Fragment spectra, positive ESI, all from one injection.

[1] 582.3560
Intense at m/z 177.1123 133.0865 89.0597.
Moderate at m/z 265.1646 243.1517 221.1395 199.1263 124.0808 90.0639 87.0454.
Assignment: Fragments with one fitting formula: 133.0865 C6H13O3+, 89.0597 C4H9O2+. Possible markers: 133.0865 (polyethylene glycol unit), 89.0597 (polyethylene glycol unit). No formula scored well. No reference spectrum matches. Elutes at 214 s.

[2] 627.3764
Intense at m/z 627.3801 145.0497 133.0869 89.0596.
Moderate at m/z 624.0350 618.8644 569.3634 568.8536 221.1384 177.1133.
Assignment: Fragments with one fitting formula: 133.0869 C6H13O3+, 89.0596 C4H9O2+. Possible markers: 133.0869 (polyethylene glycol unit), 89.0596 (polyethylene glycol unit). No formula scored well. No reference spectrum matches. Elutes at 222 s.

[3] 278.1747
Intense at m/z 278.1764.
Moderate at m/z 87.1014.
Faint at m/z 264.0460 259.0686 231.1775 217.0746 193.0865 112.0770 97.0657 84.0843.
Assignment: C16H24NO3+; most likely C16H23NO3 as [M+H]+. No structure assigned. Elutes at 230 s.

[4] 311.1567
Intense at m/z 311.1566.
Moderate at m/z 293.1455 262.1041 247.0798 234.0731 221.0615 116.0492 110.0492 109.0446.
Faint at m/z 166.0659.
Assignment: [M+H]+ of C19H19FN2O; best candidate, uncertain: N-desmethyl-citalopram, CNCCCC1(c2ccc(F)cc2)OCc2cc(C#N)ccc21. Class: Benzene and substituted derivatives. Confidence 0.53. Elutes at 223 s.
Ranked candidates for C19H19FN2O [M+H]+: N-desmethyl-citalopram, CNCCCC1(c2ccc(F)cc2)OCc2cc(C#N)ccc21 53%; [C-]#[N+]c1ccc2c(c1)COC2(CCCNC)c1ccc(F)cc1 9%; CNCCCC1OC(c2ccc(F)cc2)c2ccc(C#N)cc21 4%; not listed 34%
Peaks: 109.0446 C7H6F+; 116.0492 C8H6N+ loss of C11H14FNO; 234.0731 C16H9FN+ loss of C3H11NO; 247.0798 C17H10FN+•; 262.1041 C18H13FN+ loss of CH7NO; 293.1455 C19H18FN2+ loss of H2O; 311.1566 C19H20FN2O+ precursor

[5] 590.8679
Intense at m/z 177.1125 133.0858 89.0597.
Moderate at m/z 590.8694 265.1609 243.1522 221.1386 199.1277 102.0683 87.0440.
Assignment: Fragments with one fitting formula: 89.0597 C4H9O2+, 87.0440 C4H7O2+. Possible markers: 89.0597 (polyethylene glycol unit). No formula scored well. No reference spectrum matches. Elutes at 213 s.

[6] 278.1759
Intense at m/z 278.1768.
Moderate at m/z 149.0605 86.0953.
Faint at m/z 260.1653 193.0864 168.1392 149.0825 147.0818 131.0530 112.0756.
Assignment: C16H24NO3+; most likely C16H23NO3 as [M+H]+. No structure assigned. Elutes at 229 s.

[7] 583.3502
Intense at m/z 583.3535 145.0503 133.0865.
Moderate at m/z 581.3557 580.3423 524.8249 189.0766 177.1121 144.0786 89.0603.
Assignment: Fragments with one fitting formula: 133.0865 C6H13O3+, 89.0603 C4H9O2+. Possible markers: 133.0865 (polyethylene glycol unit), 89.0603 (polyethylene glycol unit). No formula scored well. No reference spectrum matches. Elutes at 219 s.

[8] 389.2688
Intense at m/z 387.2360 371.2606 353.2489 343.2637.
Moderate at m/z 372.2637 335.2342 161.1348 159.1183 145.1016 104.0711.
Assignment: Ion formula C24H37O4+; adduct and structure open. Elutes at 223 s.

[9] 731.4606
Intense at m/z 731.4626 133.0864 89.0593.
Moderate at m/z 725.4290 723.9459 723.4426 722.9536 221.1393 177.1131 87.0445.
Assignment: Best ion formula, uncertain: C38H67O13+. A better scan would help confirm this. Confidence 0.75. Elutes at 224 s.
Peaks: 87.0445 C4H7O2+; 89.0593 C4H9O2+; 133.0864 C6H13O3+; 177.1131 C8H17O4+; 221.1393 C10H21O5+; 731.4626 C38H67O13+ precursor

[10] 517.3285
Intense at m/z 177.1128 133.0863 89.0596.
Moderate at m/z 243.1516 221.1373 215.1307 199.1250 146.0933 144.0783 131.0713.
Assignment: Fragments with one fitting formula: 133.0863 C6H13O3+, 131.0713 C6H11O3+, 89.0596 C4H9O2+. Possible markers: 133.0863 (polyethylene glycol unit), 89.0596 (polyethylene glycol unit). No formula scored well. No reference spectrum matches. Elutes at 227 s.

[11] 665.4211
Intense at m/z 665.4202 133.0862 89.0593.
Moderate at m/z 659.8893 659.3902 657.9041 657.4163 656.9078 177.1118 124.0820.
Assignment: Fragments with one fitting formula: 89.0593 C4H9O2+. Possible markers: 89.0593 (polyethylene glycol unit). No formula scored well. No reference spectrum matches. Elutes at 219 s.

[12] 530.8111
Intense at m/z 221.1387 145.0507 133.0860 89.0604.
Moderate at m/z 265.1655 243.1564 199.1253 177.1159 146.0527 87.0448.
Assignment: Fragments with one fitting formula: 89.0604 C4H9O2+, 87.0448 C4H7O2+. Possible markers: 89.0604 (polyethylene glycol unit). No formula scored well. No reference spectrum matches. Elutes at 214 s.

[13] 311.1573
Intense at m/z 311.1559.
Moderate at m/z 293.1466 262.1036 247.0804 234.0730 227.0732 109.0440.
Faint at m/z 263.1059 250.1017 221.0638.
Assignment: [M+H]+ of C19H19FN2O; best candidate, uncertain: N-desmethyl-citalopram, CNCCCC1(c2ccc(F)cc2)OCc2cc(C#N)ccc21. Class: Benzene and substituted derivatives. Confidence 0.58. Elutes at 228 s.
Ranked candidates for C19H19FN2O [M+H]+: N-desmethyl-citalopram, CNCCCC1(c2ccc(F)cc2)OCc2cc(C#N)ccc21 58%; [C-]#[N+]c1ccc2c(c1)COC2(CCCNC)c1ccc(F)cc1 14%; not listed 28%
Peaks: 109.0440 C7H6F+; 221.0638 C15H8FN+•; 234.0730 C16H9FN+ loss of C3H11NO; 247.0804 C17H10FN+•; 262.1036 C18H13FN+ loss of CH7NO; 293.1466 C19H18FN2+ loss of H2O; 311.1559 C19H20FN2O+ precursor

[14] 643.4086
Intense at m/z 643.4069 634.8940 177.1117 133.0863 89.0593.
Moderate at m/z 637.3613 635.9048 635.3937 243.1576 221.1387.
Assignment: Best ion formula, uncertain: C34H59O11+. A better scan would help confirm this. Confidence 0.73. Elutes at 219 s.
Peaks: 89.0593 C4H9O2+; 133.0863 C6H13O3+; 177.1117 C8H17O4+; 221.1387 C10H21O5+; 643.4069 C34H59O11+ precursor

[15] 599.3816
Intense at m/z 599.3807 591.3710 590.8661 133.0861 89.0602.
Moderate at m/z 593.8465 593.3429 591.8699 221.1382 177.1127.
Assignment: Fragments with one fitting formula: 89.0602 C4H9O2+. Possible markers: 89.0602 (polyethylene glycol unit). No formula scored well. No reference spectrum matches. Elutes at 212 s.

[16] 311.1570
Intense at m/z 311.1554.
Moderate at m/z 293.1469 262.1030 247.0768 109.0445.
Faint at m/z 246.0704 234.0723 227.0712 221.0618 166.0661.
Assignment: [M+H]+ of C19H19FN2O; best candidate, uncertain: N-desmethyl-citalopram, CNCCCC1(c2ccc(F)cc2)OCc2cc(C#N)ccc21. A better scan would help confirm this. Confidence 0.54. Elutes at 227 s.
Ranked candidates for C19H19FN2O [M+H]+: N-desmethyl-citalopram, CNCCCC1(c2ccc(F)cc2)OCc2cc(C#N)ccc21 54%; [C-]#[N+]c1ccc2c(c1)COC2(CCCNC)c1ccc(F)cc1 11%; not listed 35%
Peaks: 109.0445 C7H6F+; 234.0723 C16H9FN+ loss of C3H11NO; 262.1030 C18H13FN+ loss of CH7NO; 293.1469 C19H18FN2+ loss of H2O; 311.1554 C19H20FN2O+ precursor

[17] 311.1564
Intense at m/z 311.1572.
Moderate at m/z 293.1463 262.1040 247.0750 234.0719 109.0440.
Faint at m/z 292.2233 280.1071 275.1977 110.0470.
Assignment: Best ion formula, uncertain: C19H20FN2O+. A better scan would help confirm this. Elutes at 221 s.

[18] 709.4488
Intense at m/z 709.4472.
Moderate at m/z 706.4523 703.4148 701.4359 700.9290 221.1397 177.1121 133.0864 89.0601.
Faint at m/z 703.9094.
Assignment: Best ion formula, uncertain: C34H65N2O13+. Another ion of the same compound would help confirm this. Elutes at 222 s.

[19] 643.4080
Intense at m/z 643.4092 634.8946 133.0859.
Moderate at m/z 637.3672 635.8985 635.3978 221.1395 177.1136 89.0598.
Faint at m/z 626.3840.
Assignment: Best ion formula, uncertain: C34H59O11+. A better scan would help confirm this. Elutes at 217 s.

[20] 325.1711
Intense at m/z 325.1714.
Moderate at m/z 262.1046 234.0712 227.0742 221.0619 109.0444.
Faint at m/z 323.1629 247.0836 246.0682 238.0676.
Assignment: [M+H]+ of C20H21FN2O; best candidate, uncertain: Citalopram, CN(C)CCCC1(c2ccc(F)cc2)OCc2cc(C#N)ccc21. Class: Benzene and substituted derivatives. Confidence 0.58. Elutes at 225 s.
Ranked candidates for C20H21FN2O [M+H]+: Citalopram, CN(C)CCCC1(c2ccc(F)cc2)OCc2cc(C#N)ccc21 58%; not listed 42%
Peaks: 109.0444 C7H6F+; 227.0742 C14H10FNO+•; 238.0676 C15H9FNO+ loss of C5H13N; 262.1046 C18H13FN+ loss of C2H9NO; 325.1714 C20H22FN2O+ precursor

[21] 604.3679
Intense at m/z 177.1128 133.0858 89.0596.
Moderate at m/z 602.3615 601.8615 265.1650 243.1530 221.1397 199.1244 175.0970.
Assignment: Best ion formula, uncertain: C30H54NO11+. A better scan would help confirm this. Confidence 0.85. Elutes at 215 s.
Peaks: 89.0596 C4H9O2+; 133.0858 C6H13O3+; 175.0970 C8H15O4+; 177.1128 C8H17O4+; 221.1397 C10H21O5+; 265.1650 C12H25O6+

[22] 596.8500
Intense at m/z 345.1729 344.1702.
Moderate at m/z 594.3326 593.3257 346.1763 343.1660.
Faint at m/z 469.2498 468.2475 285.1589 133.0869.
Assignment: Fragments with one fitting formula: 133.0869 C6H13O3+. No formula scored well. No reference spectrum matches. Elutes at 220 s.

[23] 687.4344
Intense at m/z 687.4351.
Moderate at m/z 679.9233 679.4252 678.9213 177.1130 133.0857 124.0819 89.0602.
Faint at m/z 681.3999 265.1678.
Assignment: Fragments with one fitting formula: 89.0602 C4H9O2+. Possible markers: 89.0602 (polyethylene glycol unit). No formula scored well. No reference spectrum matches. Elutes at 221 s.

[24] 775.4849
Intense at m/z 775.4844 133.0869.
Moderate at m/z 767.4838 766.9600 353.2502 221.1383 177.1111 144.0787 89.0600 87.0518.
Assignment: Fragments with one fitting formula: 133.0869 C6H13O3+, 89.0600 C4H9O2+. Possible markers: 133.0869 (polyethylene glycol unit), 89.0600 (polyethylene glycol unit). No formula scored well. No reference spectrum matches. Elutes at 227 s.

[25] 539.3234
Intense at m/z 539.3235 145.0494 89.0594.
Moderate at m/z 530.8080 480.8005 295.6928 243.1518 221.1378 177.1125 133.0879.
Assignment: Fragments with one fitting formula: 89.0594 C4H9O2+. Possible markers: 89.0594 (polyethylene glycol unit). No formula scored well. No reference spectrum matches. Elutes at 214 s.

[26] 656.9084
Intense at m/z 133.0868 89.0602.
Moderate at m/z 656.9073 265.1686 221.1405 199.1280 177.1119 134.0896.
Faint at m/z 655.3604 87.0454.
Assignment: Fragments with one fitting formula: 133.0868 C6H13O3+, 89.0602 C4H9O2+. Possible markers: 133.0868 (polyethylene glycol unit), 89.0602 (polyethylene glycol unit). No formula scored well. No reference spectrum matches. Elutes at 219 s.

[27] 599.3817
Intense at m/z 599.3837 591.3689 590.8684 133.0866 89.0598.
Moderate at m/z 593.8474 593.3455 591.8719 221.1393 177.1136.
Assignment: Fragments with one fitting formula: 133.0866 C6H13O3+, 89.0598 C4H9O2+. Possible markers: 133.0866 (polyethylene glycol unit), 89.0598 (polyethylene glycol unit). No formula scored well. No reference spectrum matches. Elutes at 214 s.

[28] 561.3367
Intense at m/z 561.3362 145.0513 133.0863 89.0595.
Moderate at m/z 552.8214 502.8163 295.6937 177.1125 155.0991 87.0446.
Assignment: Fragments with one fitting formula: 89.0595 C4H9O2+, 87.0446 C4H7O2+. Possible markers: 89.0595 (polyethylene glycol unit). No formula scored well. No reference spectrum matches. Elutes at 216 s.

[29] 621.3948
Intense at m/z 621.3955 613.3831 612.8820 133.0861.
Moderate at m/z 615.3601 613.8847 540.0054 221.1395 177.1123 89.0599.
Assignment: Best ion formula, uncertain: C30H57N2O11+. Another ion of the same compound would help confirm this. Much of the strong signal is not assigned to this ion. Elutes at 216 s.

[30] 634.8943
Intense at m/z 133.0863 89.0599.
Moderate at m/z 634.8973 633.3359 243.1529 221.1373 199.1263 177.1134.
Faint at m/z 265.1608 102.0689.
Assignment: Fragments with one fitting formula: 133.0863 C6H13O3+, 89.0599 C4H9O2+. Possible markers: 133.0863 (polyethylene glycol unit), 89.0599 (polyethylene glycol unit). No formula scored well. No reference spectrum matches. Elutes at 217 s.

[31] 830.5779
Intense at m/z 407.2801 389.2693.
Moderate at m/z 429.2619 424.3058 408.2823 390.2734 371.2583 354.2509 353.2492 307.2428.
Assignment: [2M+NH4]+ of C24H38O5; best candidate, uncertain: 3-alpha-7-beta-12-keto, CC(CCC(=O)O)C1CCC2C3C(O)CC4CC(O)CCC4(C)C3CC(=O)C12C. Class: Steroids and steroid derivatives. Another ion of the same compound would help confirm this. Confidence 0.53. Elutes at 232 s.
Peaks: 307.2428 C23H31+; 353.2492 C24H33O2+; 371.2583 C24H35O3+; 389.2693 C24H37O4+; 407.2801 C24H39O5+; 424.3058 C24H42NO5+

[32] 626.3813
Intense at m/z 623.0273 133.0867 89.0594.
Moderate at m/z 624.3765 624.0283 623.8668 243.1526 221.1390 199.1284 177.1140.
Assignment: Fragments with one fitting formula: 133.0867 C6H13O3+, 89.0594 C4H9O2+. Possible markers: 133.0867 (polyethylene glycol unit), 89.0594 (polyethylene glycol unit). No formula scored well. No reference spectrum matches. Elutes at 218 s.

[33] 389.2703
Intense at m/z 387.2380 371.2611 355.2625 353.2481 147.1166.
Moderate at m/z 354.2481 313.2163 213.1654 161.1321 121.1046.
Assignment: Ion formula C24H37O4+; adduct and structure open. Elutes at 224 s.

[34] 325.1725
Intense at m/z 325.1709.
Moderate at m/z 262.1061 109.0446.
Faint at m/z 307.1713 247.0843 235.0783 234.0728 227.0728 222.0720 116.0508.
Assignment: Ion formula C20H22FN2O+; adduct and structure open. Elutes at 225 s.

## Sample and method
Organism or sample type: Homo sapiens
MS platform: maXis impact HD
Study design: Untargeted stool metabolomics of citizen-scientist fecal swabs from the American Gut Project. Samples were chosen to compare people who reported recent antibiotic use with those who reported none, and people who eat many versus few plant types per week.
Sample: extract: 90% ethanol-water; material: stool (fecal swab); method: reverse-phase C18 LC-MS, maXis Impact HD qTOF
Project: American Gut Phase 1 - Metabolomics
Repository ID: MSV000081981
